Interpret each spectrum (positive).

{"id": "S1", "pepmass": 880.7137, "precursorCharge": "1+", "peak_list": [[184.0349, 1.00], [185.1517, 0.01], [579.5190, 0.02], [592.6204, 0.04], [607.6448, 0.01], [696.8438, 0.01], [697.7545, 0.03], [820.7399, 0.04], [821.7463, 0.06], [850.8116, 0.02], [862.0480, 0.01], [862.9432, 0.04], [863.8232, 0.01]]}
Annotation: Ion formula probably C52H99NO7P+. A better scan would help confirm this. Elutes at 24.4 min.

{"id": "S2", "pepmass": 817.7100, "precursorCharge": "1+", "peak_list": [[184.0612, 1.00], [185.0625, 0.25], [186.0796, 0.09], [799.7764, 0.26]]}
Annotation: Ion formula probably C47H96N2O6P+. What was isolated is the M+2 isotope of that ion. Elutes at 24.4 min.

{"id": "S3", "pepmass": 837.6811, "precursorCharge": "1+", "peak_list": [[146.9821, 0.10, "C2H5NaO4P+"], [614.6248, 0.02], [632.6354, 0.03], [654.6173, 1.00], [778.6093, 0.43, "C44H86NNaO6P+ (C3H9N lost)"], [837.6840, 0.04, "C47H95N2NaO6P+ precursor"]]}
Annotation: Likely the lipid SM 42:1;O2 (C47H95N2O6P, [M+Na]+). Elutes at 24.4 min.

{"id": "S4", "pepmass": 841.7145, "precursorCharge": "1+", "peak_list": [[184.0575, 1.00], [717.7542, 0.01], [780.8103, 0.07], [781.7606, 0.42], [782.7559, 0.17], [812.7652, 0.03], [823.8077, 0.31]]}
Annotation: Ion formula probably C49H98N2O6P+. A better scan would help confirm this. Much of the strong signal is not assigned to this ion. Elutes at 24.4 min.

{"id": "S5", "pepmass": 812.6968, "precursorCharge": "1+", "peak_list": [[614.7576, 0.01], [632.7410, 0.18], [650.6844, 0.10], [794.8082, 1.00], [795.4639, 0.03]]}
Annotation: Ion formula probably C48H94NO8+. Much of the strong signal is not assigned to this ion. Elutes at 24.5 min.

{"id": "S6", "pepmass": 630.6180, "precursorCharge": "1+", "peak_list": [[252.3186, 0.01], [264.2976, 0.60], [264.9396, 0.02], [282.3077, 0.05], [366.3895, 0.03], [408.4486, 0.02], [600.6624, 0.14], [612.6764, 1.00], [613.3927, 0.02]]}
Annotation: Ion formula probably C42H80NO2+. A better scan would help confirm this. Much of the strong signal is not assigned to this ion. Elutes at 24.5 min.

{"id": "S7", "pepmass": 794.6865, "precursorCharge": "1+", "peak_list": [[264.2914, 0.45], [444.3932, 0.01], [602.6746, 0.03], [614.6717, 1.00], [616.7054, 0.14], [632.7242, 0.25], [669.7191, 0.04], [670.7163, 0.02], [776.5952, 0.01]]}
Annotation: Ion C48H92NO7+, likely [M+H-H2O]+ of C48H93NO8; structure open. Class: Sphingolipids. A better scan would help confirm this. Elutes at 24.6 min.

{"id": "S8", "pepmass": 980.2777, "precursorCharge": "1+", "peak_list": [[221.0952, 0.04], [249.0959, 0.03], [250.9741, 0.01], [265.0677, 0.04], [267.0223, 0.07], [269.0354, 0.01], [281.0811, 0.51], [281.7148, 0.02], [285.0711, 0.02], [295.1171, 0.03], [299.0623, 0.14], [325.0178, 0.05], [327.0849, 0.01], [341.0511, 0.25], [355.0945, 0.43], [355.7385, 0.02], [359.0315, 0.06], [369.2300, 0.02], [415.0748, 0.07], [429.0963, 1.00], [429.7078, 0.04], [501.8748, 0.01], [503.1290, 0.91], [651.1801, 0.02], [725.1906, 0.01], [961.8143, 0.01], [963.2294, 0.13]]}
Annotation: Likely siloxane background ion. A better scan would help confirm this. Elutes at 24.6 min.

{"id": "S9", "pepmass": 982.2800, "precursorCharge": "1+", "peak_list": [[221.1342, 0.06], [249.0317, 0.04], [265.0667, 0.03], [267.0116, 0.11], [269.0684, 0.04], [281.0170, 0.69, "C11H7NO8+•"], [282.0430, 0.30], [283.0449, 0.28, "C12H11O8+"], [285.0151, 0.04], [295.1684, 0.04], [299.0017, 0.18], [300.1110, 0.08], [301.0975, 0.05], [324.9740, 0.05], [327.1420, 0.06], [341.0350, 0.31, "C10H13O13+"], [342.0206, 0.13, "C13H10O11+•"], [343.0173, 0.15, "C12H9NO11+•"], [355.0760, 0.50], [356.0648, 0.28], [357.1567, 0.30, "C20H23NO5+•"], [359.0930, 0.06, "C22H15O5+"], [360.9749, 0.05, "C4H9O19+"], [369.1112, 0.04], [415.1351, 0.08], [416.0007, 0.05], [416.9901, 0.05], [429.0808, 1.00, "C21H17O10+"], [430.0885, 0.57, "C21H18O10+•"], [431.0684, 0.70], [503.1532, 0.74, "C25H27O11+"], [504.1226, 0.53, "C34H18NO4+"], [505.1289, 0.82, "C31H21O7+"], [727.2711, 0.03], [964.5302, 0.08], [965.3604, 0.29]]}
Annotation: Ion formula probably C43H52NO25+. A better scan would help confirm this. Elutes at 24.7 min.

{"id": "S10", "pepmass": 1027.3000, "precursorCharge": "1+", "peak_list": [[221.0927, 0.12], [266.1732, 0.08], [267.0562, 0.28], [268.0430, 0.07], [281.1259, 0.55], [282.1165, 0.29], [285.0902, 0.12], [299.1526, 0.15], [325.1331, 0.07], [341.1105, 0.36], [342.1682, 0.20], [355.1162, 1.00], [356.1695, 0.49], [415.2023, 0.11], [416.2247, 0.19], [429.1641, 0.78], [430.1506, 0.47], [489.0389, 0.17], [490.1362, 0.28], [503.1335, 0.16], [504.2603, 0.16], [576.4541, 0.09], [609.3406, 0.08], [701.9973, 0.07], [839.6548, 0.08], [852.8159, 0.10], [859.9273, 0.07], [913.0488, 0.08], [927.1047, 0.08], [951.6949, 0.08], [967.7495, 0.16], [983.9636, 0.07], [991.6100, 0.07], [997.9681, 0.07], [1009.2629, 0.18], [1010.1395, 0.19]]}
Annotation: Likely siloxane background ion. A better scan would help confirm this. Elutes at 24.7 min.

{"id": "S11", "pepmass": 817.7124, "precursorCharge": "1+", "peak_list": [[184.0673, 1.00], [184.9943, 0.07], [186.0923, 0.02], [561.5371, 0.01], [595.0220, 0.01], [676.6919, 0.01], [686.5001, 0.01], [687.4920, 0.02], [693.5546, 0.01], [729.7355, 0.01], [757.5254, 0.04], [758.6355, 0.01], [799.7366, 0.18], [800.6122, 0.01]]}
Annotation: Ion formula probably C47H98N2O6P+. A better scan would help confirm this. Elutes at 24.7 min.

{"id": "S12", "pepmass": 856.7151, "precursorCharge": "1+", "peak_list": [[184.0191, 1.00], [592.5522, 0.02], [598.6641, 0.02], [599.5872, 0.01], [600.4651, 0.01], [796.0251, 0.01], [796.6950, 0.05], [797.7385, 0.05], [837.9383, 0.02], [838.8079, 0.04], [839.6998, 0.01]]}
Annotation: Composition C50H99NO7P+; not identified further. A better scan would help confirm this. Much of the strong signal is not assigned to this ion. Elutes at 24.8 min.

{"id": "S13", "pepmass": 650.6440, "precursorCharge": "1+", "peak_list": [[95.0854, 0.03], [97.1011, 0.02], [109.1012, 0.02], [111.1168, 0.01], [123.1169, 0.01], [254.2847, 0.02], [266.2848, 0.21, "C18H36N+"], [268.3002, 0.02], [284.2954, 0.41, "C18H38NO+"], [302.3058, 0.07, "C18H40NO2+"], [349.3470, 0.02], [366.3738, 0.03], [443.2998, 0.01], [614.6244, 0.08, "C42H80NO+ (2 H2O lost)"], [632.6353, 1.00, "C42H82NO2+ (H2O lost)"], [650.6468, 0.03, "C42H84NO3+ precursor"]]}
Annotation: Tentatively the lipid Cer 42:1;O2 (C42H83NO3, [M+H]+). Elutes at 24.8 min.

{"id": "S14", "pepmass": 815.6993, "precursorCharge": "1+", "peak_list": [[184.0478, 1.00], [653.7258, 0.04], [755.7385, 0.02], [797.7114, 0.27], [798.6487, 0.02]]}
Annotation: Ion formula probably C47H96N2O6P+. Elutes at 24.8 min.

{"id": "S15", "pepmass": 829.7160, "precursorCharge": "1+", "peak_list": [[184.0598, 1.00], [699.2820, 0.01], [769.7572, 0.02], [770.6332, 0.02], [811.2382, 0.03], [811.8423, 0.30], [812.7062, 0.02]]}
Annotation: Ion formula probably C48H98N2O6P+. Elutes at 24.9 min.

{"id": "S16", "pepmass": 668.6550, "precursorCharge": "1+", "peak_list": [[95.0854, 0.04, "C7H11+"], [97.1011, 0.03], [109.1011, 0.03], [111.1169, 0.01], [121.1013, 0.02], [123.1170, 0.02], [135.1171, 0.01], [252.2692, 0.06, "C17H34N+"], [264.2688, 0.47, "C18H34N+"], [265.2529, 0.17, "C18H33O+"], [270.2794, 0.03], [282.2795, 0.70, "C18H36NO+"], [283.2635, 0.39, "C18H35O2+"], [292.2998, 0.01], [300.2900, 0.69, "C18H38NO2+"], [310.3118, 0.01], [311.2947, 0.39, "C20H39O2+"], [318.3004, 0.27, "C18H40NO3+"], [328.3206, 0.02], [368.3890, 0.22, "C24H50NO+"], [614.6224, 0.02], [632.6351, 0.26, "C42H82NO2+ (2 H2O lost)"], [650.6450, 1.00, "C42H84NO3+ (H2O lost)"]]}
Annotation: Likely the lipid Cer 42:0;O3 (C42H85NO4, [M+H]+). Elutes at 24.9 min.

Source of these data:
Instrument: LTQ Velos ETD
Study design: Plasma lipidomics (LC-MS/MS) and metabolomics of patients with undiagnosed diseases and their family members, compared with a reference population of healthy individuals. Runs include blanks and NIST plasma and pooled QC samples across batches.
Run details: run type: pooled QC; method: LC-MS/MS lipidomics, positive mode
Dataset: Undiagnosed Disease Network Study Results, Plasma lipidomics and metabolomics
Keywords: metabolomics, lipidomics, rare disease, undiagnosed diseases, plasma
